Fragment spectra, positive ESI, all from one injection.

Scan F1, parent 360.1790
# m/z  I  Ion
105.0346  234
163.0759  999  C10H11O2+
164.0798  124
205.0020  42
224.9927  36
262.8817  34
265.1350  31
266.8456  39
288.1086  52
295.0568  33
298.8873  42
301.3437  55
304.8511  36
309.0804  39
330.1114  41
332.0746  42
332.8928  31
335.9801  33
336.8698  44
343.1187  44
347.8065  31
354.8581  41
354.9026  36
What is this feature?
[M+NH4]+ of C20H22O5; probably Di(propylene glycol) dibenzoate, CC(COCC(C)OC(=O)c1ccccc1)OC(=O)c1ccccc1 or a near isomer. Likely class: Benzene and substituted derivatives. This scan alone may not settle the call. Observed at 769 s.
Possible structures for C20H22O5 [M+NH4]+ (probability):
  Di(propylene glycol) dibenzoate, CC(COCC(C)OC(=O)c1ccccc1)OC(=O)c1ccccc1 0.42
  2-(2-benzoyloxypropoxy)propyl benzoate, CC(COC(=O)c1ccccc1)OCC(C)OC(=O)c1ccccc1 0.17
  2-(1-benzoyloxypropan-2-yloxy)propyl benzoate, CC(COC(=O)c1ccccc1)OC(C)COC(=O)c1ccccc1 0.09
  3-(3-benzoyloxypropoxy)propyl benzoate, O=C(OCCCOCCCOC(=O)c1ccccc1)c1ccccc1 0.07
  something else 0.25

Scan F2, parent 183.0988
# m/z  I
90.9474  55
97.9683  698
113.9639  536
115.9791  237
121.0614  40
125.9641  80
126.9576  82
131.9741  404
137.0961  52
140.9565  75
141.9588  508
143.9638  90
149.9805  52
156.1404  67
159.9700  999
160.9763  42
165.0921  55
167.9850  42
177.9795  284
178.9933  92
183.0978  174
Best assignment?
Reads as inorganic or metal-containing ion. Observed at 766 s.

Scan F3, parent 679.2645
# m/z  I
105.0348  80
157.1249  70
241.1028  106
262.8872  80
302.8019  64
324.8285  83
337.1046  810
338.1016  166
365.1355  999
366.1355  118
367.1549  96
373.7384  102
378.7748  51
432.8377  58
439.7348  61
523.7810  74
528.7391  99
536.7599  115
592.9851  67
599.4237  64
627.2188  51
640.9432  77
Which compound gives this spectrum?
Ranked ion formulas (unconfirmed): C39H39N2O9+ (score 0.09, explains 46%). Observed at 733 s.

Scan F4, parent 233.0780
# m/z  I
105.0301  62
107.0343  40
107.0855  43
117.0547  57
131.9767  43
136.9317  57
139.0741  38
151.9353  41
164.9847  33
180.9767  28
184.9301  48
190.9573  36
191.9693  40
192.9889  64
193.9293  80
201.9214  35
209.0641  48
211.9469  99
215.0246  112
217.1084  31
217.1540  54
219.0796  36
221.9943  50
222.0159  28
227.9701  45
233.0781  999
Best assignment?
Composition C11H14NaO4+; not identified further. Another ion of the same compound would help confirm this. Observed at 741 s.

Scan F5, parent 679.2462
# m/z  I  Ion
163.0658  78
163.0808  80
179.0051  70
285.0659  47
287.0787  49
337.1029  745
338.1062  96
362.8582  54
365.0936  73
365.1331  999
366.1408  392
367.0901  49
392.8476  52
394.8608  54
399.7591  47
418.9471  65
432.5070  60
434.7924  57
469.0435  54
495.9440  47
513.8384  67
516.8570  54
532.8215  70
538.3888  83
559.3325  62
565.3284  60
580.0587  101
584.2511  86
598.6877  49
603.1815  93  C33H27N6O4S+
606.7574  73
608.0172  62
612.6888  57
624.9305  80
637.3564  70
652.5991  73
What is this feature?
Best ion formula, uncertain: C35H35N8O5S+. Observed at 762 s.
Possible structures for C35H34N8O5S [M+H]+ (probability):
  [C-]#[N+]C(=Cc1cc2c(s1)-c1ccc(N(C)CCOC(=O)NCc3ccc(COc4nc(N)nc5nc[nH]c45)cc3)cc1C2(C)C)C(=O)OC 0.21
  COC(=O)C(C#N)=Cc1cc2c(s1)-c1ccc(N(C)CCOC(=O)NCc3ccc(COc4nc(N)nc5nc[nH]c45)cc3)cc1C2(C)C 0.09
  something else 0.70

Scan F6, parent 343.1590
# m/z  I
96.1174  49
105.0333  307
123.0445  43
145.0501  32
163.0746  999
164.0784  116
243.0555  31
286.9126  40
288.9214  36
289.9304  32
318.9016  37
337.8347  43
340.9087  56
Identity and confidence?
Ranked ion formulas (unconfirmed): C13H27O10+ (score 0.16, explains 38%). Observed at 761 s.

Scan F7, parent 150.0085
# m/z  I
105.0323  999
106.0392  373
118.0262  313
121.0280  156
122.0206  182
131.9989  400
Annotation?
Neutral losses: H2O to 131.9989. Observed at 768 s.

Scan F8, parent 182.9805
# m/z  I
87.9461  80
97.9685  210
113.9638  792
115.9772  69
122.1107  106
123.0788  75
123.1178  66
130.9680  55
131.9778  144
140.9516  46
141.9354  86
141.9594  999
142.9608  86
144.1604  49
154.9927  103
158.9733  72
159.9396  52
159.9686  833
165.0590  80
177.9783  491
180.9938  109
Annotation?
Reads as inorganic or metal-containing ion. Observed at 778 s.

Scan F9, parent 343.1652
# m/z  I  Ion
95.0465  47
105.0326  370  C7H5O+
106.0372  45
163.0756  999  C10H11O2+
163.1439  37
164.0780  174
182.9995  40
233.8410  44
245.0080  39
276.8705  36
284.0467  36
291.1912  33
298.0089  45
306.8602  33
310.0782  34
330.4028  47
331.2123  45
Identity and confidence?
C19H23N2O4+; most likely C19H22N2O4 as [M+H]+. No structure assigned. This scan alone may not settle the call. Observed at 757 s.

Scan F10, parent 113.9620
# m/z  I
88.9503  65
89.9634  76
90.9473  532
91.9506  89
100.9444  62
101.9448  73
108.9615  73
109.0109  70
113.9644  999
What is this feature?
Reads as inorganic or metal-containing ion. This scan alone may not settle the call. Observed at 750 s.

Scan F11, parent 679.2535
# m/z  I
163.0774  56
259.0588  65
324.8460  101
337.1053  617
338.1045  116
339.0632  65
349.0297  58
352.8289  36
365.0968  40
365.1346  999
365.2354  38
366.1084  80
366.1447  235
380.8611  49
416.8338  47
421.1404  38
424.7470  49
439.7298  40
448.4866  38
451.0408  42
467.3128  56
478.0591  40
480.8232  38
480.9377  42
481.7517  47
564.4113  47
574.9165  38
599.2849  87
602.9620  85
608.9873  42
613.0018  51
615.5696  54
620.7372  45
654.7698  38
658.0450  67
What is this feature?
Ranked ion formulas (unconfirmed): C33H44O13P+ (score 0.08, explains 63%). Observed at 751 s.

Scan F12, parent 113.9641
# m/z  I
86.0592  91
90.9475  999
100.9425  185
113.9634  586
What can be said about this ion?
Reads as iron adduct ion (FeC2H4NO+). This scan alone may not settle the call. Observed at 771 s.

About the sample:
Species: Homo sapiens
Acquired on: maXis
Preparation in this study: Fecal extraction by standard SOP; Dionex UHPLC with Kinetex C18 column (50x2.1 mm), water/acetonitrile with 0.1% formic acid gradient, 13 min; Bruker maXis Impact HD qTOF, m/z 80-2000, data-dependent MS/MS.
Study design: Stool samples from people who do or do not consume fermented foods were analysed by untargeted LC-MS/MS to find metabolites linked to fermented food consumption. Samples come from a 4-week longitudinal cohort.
Material: feces
Data set: Danone fermentation study
